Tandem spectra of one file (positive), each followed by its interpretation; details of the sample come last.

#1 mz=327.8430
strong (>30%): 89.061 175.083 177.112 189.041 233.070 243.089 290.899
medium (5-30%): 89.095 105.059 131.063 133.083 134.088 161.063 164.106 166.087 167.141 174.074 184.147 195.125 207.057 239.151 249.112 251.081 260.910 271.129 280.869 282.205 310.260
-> By mass alone: 89.095 C5H13O+, 89.061 C4H9O2+. No confident formula. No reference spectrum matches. Retention time: 205 s.

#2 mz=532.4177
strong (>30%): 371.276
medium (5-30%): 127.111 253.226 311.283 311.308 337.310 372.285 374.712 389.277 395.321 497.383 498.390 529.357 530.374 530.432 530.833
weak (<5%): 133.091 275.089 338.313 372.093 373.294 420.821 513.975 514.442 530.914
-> Ion formula probably C29H58NO7+. Another ion of the same compound would help confirm this. Retention time: 495 s.
Assigned peaks: 127.111 C8H15O+; 337.310 C22H41O2+ (loss of C7H17NO5); 371.276 C21H39O5+ (loss of C8H19NO2); 497.383 C29H53O6+ (loss of H2O + NH3)

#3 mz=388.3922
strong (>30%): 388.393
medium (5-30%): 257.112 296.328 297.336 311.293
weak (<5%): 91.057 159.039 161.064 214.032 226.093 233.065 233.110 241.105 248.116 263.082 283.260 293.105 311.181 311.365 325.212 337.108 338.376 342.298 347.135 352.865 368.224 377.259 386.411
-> Tentatively N-Benzyldimethylstearyl ammonium, CCCCCCCCCCCCCCCCCC[N+](C)(C)Cc1ccccc1 or a related isomer (C27H50N, [M]+). Retention time: 449 s.

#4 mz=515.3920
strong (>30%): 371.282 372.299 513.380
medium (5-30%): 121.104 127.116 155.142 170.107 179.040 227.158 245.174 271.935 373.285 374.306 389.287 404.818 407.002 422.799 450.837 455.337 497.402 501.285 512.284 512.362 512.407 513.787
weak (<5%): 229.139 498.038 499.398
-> Ion formula probably C29H55O7+. This scan alone may not settle the call. Retention time: 495 s.
Assigned peaks: 155.142 C10H19O+; 245.174 C13H25O4+; 371.282 C21H39O5+ (loss of C8H16O2); 389.287 C21H41O6+ (loss of C8H14O); 455.337 C26H47O6+ (loss of C3H8O)

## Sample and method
Organism or sample type: Homo sapiens
Acquired on: maXis
Preparation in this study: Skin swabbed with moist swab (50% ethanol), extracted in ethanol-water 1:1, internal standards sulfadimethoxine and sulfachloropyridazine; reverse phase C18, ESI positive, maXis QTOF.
Method: C18 reverse phase, ESI positive, maXis
Extract: ethanol-water 1:1
Material: facial skin swab
Clinical group: healthy
Dataset: Shiseido skin samples
Accession: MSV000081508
